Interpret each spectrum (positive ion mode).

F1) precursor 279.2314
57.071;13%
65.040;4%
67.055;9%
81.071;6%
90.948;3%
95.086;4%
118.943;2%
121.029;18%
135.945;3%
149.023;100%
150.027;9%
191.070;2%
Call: Composition C18H31O2+; not identified further. Some main peaks are unassigned, so the spectrum may be mixed. tR 10.1 min.

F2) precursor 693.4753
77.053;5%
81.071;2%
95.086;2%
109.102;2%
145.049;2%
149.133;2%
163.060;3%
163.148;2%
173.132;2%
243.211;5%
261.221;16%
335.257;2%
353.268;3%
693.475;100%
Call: Low-mass fragments fit 109.102 C8H13+, 95.086 C7H11+, 81.071 C6H9+. tR 10.1 min.

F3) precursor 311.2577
55.055;100% <C4H7+>
57.035;36% <C3H5O+>
57.071;41% <C4H9+>
67.055;68% <C5H7+>
69.071;98% <C5H9+>
79.055;42% <C6H7+>
81.071;67% <C6H9+>
83.086;42% <C6H11+>
93.070;36% <C7H9+>
95.086;41% <C7H11+>
97.102;17% <C7H13+>
107.086;19% <C8H11+>
121.101;19% <C9H13+>
209.117;11%
Call: Ion C19H35O3+, likely [M+H-H2O]+ of C19H36O4; structure open. Likely class: Glycerolipids. tR 10.2 min.

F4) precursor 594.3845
73.066;18% <C4H9O+>
84.045;15% <C4H6NO+>
85.029;5% <C4H5O2+>
96.045;10% <C5H6NO+>
126.055;41% <C6H8NO2+>
144.065;100% <C6H10NO3+>
145.069;5%
334.273;14%
352.284;15%
364.284;33%
365.288;8%
394.295;7%
412.305;14%
430.316;12%
Call: Ion C29H56NO11+, likely [M+H]+ of C29H55NO11; structure open. tR 10.3 min.

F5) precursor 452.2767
55.055;23% <C4H7+>
57.035;20% <C3H5O+>
62.061;36% <C2H8NO+>
67.055;28% <C5H7+>
69.071;52% <C5H9+>
81.071;52% <C6H9+>
83.086;50% <C6H11+>
95.086;51% <C7H11+>
97.102;43% <C7H13+>
121.101;37% <C9H13+>
135.117;30% <C10H15+>
280.263;28%
311.258;100%
312.261;33%
Call: Composition C21H43NO7P+; not identified further. Likely class: Glycerophospholipids. tR 10.3 min.

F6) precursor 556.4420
57.071;26% <C4H9+>
71.086;26% <C5H11+>
73.066;7% <C4H9O+>
85.102;20% <C6H13+>
87.045;3%
89.060;100% <C4H9O2+>
90.064;3%
97.102;3%
99.117;3%
117.091;4%
133.086;38% <C6H13O3+>
177.112;7%
278.284;13%
279.288;3%
Call: [M+NH4]+ of C28H58O9; probably Octaethylene glycol monododecyl ether, CCCCCCCCCCCCOCCOCCOCCOCCOCCOCCOCCOCCO or a near isomer. Likely class: Organooxygen compounds. tR 10.4 min.
Possible structures for C28H58O9 [M+NH4]+ (probability): Octaethylene glycol monododecyl ether, CCCCCCCCCCCCOCCOCCOCCOCCOCCOCCOCCOCCO, p=0.74 | other, p=0.26

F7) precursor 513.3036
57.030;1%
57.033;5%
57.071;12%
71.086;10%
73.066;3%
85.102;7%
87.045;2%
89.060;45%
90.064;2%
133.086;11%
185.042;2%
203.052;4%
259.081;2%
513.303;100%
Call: Low-mass fragments fit 89.060 C4H9O2+, 85.102 C6H13+, 73.066 C4H9O+, 71.086 C5H11+, 57.033 C3H5O+. Commonly read as 89.060 (polyethylene glycol unit), though other structures fit. tR 10.4 min.

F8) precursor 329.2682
55.055;83% <C4H7+>
57.071;36% <C4H9+>
67.055;81% <C5H7+>
69.071;100% <C5H9+>
79.055;49% <C6H7+>
81.071;96% <C6H9+>
83.086;69% <C6H11+>
93.070;72% <C7H9+>
95.086;72% <C7H11+>
97.102;30% <C7H13+>
107.086;39% <C8H11+>
121.101;54% <C9H13+>
135.117;26% <C10H15+>
187.112;21%
Call: Ion C19H37O4+, likely [M+H]+ of C19H36O4; structure open. Likely class: Fatty Acyls. tR 10.5 min.

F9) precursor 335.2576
55.055;28% <C4H7+>
57.035;32% <C3H5O+>
67.055;100% <C5H7+>
69.071;24% <C5H9+>
79.055;52% <C6H7+>
81.071;100% <C6H9+>
91.055;29% <C7H7+>
93.070;69% <C7H9+>
95.086;87% <C7H11+>
105.070;21% <C8H9+>
107.086;39% <C8H11+>
109.102;28% <C8H13+>
121.101;28% <C9H13+>
135.117;22% <C10H15+>
Call: A weak lead: MG 18:3, C21H36O4, [M+H-H2O]+. tR 10.6 min.

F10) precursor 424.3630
57.071;48% <C4H9+>
69.071;6% <C5H9+>
71.086;31% <C5H11+>
73.066;6% <C4H9O+>
85.102;22% <C6H13+>
89.060;100%
97.101;3%
109.102;4% <C8H13+>
133.086;18%
157.012;3%
207.062;9%
281.136;10%
327.146;3%
365.193;7%
Call: Tentatively Laureth-5, CCCCCCCCCCCCOCCOCCOCCOCCOCCO or a related isomer (C22H46O6, [M+NH4]+). Likely class: Organooxygen compounds. tR 10.8 min.
Possible structures for C22H46O6 [M+NH4]+ (probability): Laureth-5, CCCCCCCCCCCCOCCOCCOCCOCCOCCO, p=0.65 | CCCCCC(C)CCCCCOCCOCCOCCOCCOCCO, p=0.07 | CCCCCCCCC(C)CCOCCOCCOCCOCCOCCO, p=0.06 | CCCCCCC(C)CCCCOCCOCCOCCOCCOCCO, p=0.03 | other, p=0.19

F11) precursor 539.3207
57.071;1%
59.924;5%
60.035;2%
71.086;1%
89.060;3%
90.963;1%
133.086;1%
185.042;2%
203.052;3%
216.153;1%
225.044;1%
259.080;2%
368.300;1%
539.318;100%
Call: Low-mass fragments fit 89.060 C4H9O2+, 71.086 C5H11+. Commonly read as 89.060 (polyethylene glycol unit), though other structures fit. tR 10.8 min.

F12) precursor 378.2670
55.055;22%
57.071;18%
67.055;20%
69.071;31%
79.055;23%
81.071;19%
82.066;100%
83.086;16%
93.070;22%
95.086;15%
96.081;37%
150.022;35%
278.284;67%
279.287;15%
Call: Low-mass fragments fit 96.081 C6H10N+, 95.086 C7H11+, 93.070 C7H9+, 83.086 C6H11+, 82.066 C5H8N+, 81.071 C6H9+, 79.055 C6H7+, 69.071 C5H9+, 67.055 C5H7+. tR 10.9 min.

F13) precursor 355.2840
55.055;23% <C4H7+>
67.055;83% <C5H7+>
69.071;36% <C5H9+>
79.055;23% <C6H7+>
81.071;100% <C6H9+>
83.086;22% <C6H11+>
91.055;20% <C7H7+>
93.070;27% <C7H9+>
95.086;88% <C7H11+>
105.070;14% <C8H9+>
107.086;19% <C8H11+>
109.102;40% <C8H13+>
121.101;17% <C9H13+>
133.101;16% <C10H13+>
Call: Ion C21H39O4+, likely [M+H]+ of C21H38O4; structure open. tR 11.0 min.

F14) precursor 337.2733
55.055;45% <C4H7+>
57.035;26% <C3H5O+>
57.071;21% <C4H9+>
67.055;95% <C5H7+>
69.071;51% <C5H9+>
79.055;21% <C6H7+>
81.071;100% <C6H9+>
83.086;22% <C6H11+>
89.060;15%
91.055;12% <C7H7+>
93.071;28% <C7H9+>
95.086;77% <C7H11+>
105.070;16% <C8H9+>
109.102;30% <C8H13+>
Call: A weak lead: MG 18:2, C21H38O4, [M+H-H2O]+. tR 11.0 min.

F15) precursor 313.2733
55.055;35% <C4H7+>
57.035;31% <C3H5O+>
57.071;100% <C4H9+>
67.055;26% <C5H7+>
69.071;44% <C5H9+>
71.086;43% <C5H11+>
79.055;8% <C6H7+>
81.071;28% <C6H9+>
83.086;27% <C6H11+>
85.102;15% <C6H13+>
93.071;8% <C7H9+>
95.086;29% <C7H11+>
97.102;13% <C7H13+>
109.101;8% <C8H13+>
Call: A weak lead: MG 16:0, C19H38O4, [M+H-H2O]+. tR 11.1 min.

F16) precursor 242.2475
53.003;17%
55.055;23% <C4H7+>
57.034;7% <C3H5O+>
57.071;100% <C4H9+>
67.055;16% <C5H7+>
69.071;24% <C5H9+>
71.050;9% <C4H7O+>
71.086;13% <C5H11+>
74.061;20% <C3H8NO+>
81.071;7% <C6H9+>
88.076;51% <C4H10NO+>
91.055;11%
93.070;6% <C7H9+>
102.092;18% <C5H12NO+>
Call: Tentatively Pentadecanamide, CCCCCCCCCCCCCCC(N)=O or a related isomer (C15H31NO, [M+H]+). Likely class: Fatty Acyls. tR 11.3 min.
Possible structures for C15H31NO [M+H]+ (probability): Pentadecanamide, CCCCCCCCCCCCCCC(N)=O, p=0.28 | other, p=0.72

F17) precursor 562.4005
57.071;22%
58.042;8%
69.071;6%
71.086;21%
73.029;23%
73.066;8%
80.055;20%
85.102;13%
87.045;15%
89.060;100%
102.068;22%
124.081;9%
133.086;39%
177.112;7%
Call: Low-mass fragments fit 89.060 C4H9O2+, 87.045 C4H7O2+, 85.102 C6H13+, 73.066 C4H9O+, 73.029 C3H5O2+, 71.086 C5H11+, 69.071 C5H9+. Commonly read as 89.060 (polyethylene glycol unit), though other structures fit. tR 11.3 min.

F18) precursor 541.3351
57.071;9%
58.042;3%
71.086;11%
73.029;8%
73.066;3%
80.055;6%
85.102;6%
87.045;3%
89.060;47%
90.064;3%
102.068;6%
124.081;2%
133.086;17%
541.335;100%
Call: Low-mass fragments fit 89.060 C4H9O2+, 87.045 C4H7O2+, 85.102 C6H13+, 73.066 C4H9O+, 73.029 C3H5O2+, 71.086 C5H11+. Commonly read as 89.060 (polyethylene glycol unit), though other structures fit. tR 11.4 min.

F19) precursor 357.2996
55.055;58% <C4H7+>
57.071;32% <C4H9+>
67.055;71% <C5H7+>
69.071;100% <C5H9+>
79.055;33% <C6H7+>
81.071;75% <C6H9+>
83.086;62% <C6H11+>
93.070;41% <C7H9+>
95.086;71% <C7H11+>
97.102;36% <C7H13+>
107.086;33% <C8H11+>
109.102;33% <C8H13+>
121.101;52% <C9H13+>
135.117;28% <C10H15+>
Call: A weak lead: MG 18:1, C21H40O4, [M+H]+. tR 11.4 min.

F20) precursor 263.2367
55.055;19% <C4H7+>
57.071;7% <C4H9+>
67.055;100% <C5H7+>
69.071;11% <C5H9+>
79.055;28% <C6H7+>
81.071;82% <C6H9+>
91.055;21% <C7H7+>
93.071;19% <C7H9+>
95.086;53% <C7H11+>
96.089;6%
105.070;14% <C8H9+>
107.086;7% <C8H11+>
109.102;12% <C8H13+>
119.086;6% <C9H11+>
Call: Ion C18H31O+, likely [M+H]+ of C18H30O; structure open. Likely class: Fatty Acyls. tR 11.5 min.

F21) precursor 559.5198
57.071;39% <C4H9+>
67.055;38% <C5H7+>
69.071;49% <C5H9+>
81.071;79% <C6H9+>
83.086;57% <C6H11+>
89.060;74%
95.086;100% <C7H11+>
97.102;46% <C7H13+>
109.102;70% <C8H13+>
121.101;33% <C9H13+>
123.117;43% <C9H15+>
133.101;35% <C10H13+>
245.226;53%
263.237;44%
Call: A weak lead: FA 18:2 amide, C18H33NO, [2M+H]+. This ion alone may not settle the call. tR 11.5 min.

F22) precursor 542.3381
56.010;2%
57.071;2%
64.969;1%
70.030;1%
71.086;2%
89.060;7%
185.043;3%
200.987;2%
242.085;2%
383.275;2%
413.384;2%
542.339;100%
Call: Low-mass fragments fit 89.060 C4H9O2+, 71.086 C5H11+. Commonly read as 89.060 (polyethylene glycol unit), though other structures fit. tR 11.5 min.

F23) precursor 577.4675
57.071;29% <C4H9+>
69.071;47% <C5H9+>
71.086;23% <C5H11+>
81.071;50% <C6H9+>
83.086;68% <C6H11+>
85.102;19% <C6H13+>
95.086;57% <C7H11+>
97.102;100% <C7H13+>
109.102;46% <C8H13+>
111.117;56% <C8H15+>
123.117;32% <C9H15+>
125.133;24% <C9H17+>
137.133;15% <C10H17+>
379.394;17%
Call: [M+H]+ of C32H64O8; probably CC(O)CCCCCCCCCCCCCCCCCCCCCC(O)CCOC1OC(CO)C(O)C(O)C1O or a near isomer. Likely class: Fatty Acyls. tR 11.5 min.
Possible structures for C32H64O8 [M+H]+ (probability): CC(O)CCCCCCCCCCCCCCCCCCCCCC(O)CCOC1OC(CO)C(O)C(O)C1O, p=0.75 | other, p=0.25

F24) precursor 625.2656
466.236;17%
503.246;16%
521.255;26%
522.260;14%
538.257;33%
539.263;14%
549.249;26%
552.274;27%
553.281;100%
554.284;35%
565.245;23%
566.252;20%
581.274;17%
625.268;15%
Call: Unknown. tR 11.6 min.

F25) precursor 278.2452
55.055;22% <C4H7+>
57.071;21% <C4H9+>
67.055;87% <C5H7+>
69.071;18% <C5H9+>
79.055;33% <C6H7+>
81.071;75% <C6H9+>
88.953;15%
91.055;15%
93.071;30% <C7H9+>
95.086;50% <C7H11+>
107.086;16% <C8H11+>
109.101;17% <C8H13+>
149.023;100%
151.062;47%
Call: Composition C16H33NNaO+; not identified further. Likely class: Fatty Acyls. This ion alone may not settle the call. tR 11.7 min.

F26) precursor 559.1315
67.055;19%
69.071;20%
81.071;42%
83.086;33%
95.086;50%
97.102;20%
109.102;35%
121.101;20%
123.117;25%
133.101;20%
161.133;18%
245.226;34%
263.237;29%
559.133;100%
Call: Low-mass fragments fit 123.117 C9H15+, 109.102 C8H13+, 97.102 C7H13+, 95.086 C7H11+, 83.086 C6H11+, 81.071 C6H9+, 69.071 C5H9+. tR 11.7 min.

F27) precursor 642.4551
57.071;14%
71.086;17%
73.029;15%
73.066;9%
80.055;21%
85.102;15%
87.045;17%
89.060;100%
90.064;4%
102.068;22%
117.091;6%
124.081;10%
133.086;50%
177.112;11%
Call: Low-mass fragments fit 117.091 C6H13O2+, 89.060 C4H9O2+, 87.045 C4H7O2+, 85.102 C6H13+, 73.066 C4H9O+, 73.029 C3H5O2+, 71.086 C5H11+. Commonly read as 89.060 (polyethylene glycol unit), though other structures fit. tR 11.7 min.

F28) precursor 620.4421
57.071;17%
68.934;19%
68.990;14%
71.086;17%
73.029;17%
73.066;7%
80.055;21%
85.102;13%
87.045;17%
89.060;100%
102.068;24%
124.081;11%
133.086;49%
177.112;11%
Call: Low-mass fragments fit 89.060 C4H9O2+, 87.045 C4H7O2+, 85.102 C6H13+, 73.066 C4H9O+, 73.029 C3H5O2+, 71.086 C5H11+. Commonly read as 89.060 (polyethylene glycol unit), though other structures fit. tR 11.8 min.

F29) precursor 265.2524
55.055;82% <C4H7+>
57.071;17% <C4H9+>
67.055;48% <C5H7+>
69.071;68% <C5H9+>
79.055;25% <C6H7+>
81.071;43% <C6H9+>
83.086;32% <C6H11+>
84.960;100%
93.071;28% <C7H9+>
95.086;31% <C7H11+>
97.065;8% <C6H9O+>
97.102;9% <C7H13+>
107.086;11% <C8H11+>
121.102;7% <C9H13+>
Call: Composition C18H33O+; not identified further. tR 11.8 min.

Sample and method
Source: Desmonostoc muscorum
MS platform: Q Exactive Focus
Preparation in this study: SPE fractionation with n-hexane, ethyl acetate and methanol; analysed on a Q Exactive Focus.
This injection: material: cyanobacterial biomass extract; method: Q Exactive Focus; strain: LEGE 12446
Study: Desmonostoc muscorum LEGE 12446
Accession: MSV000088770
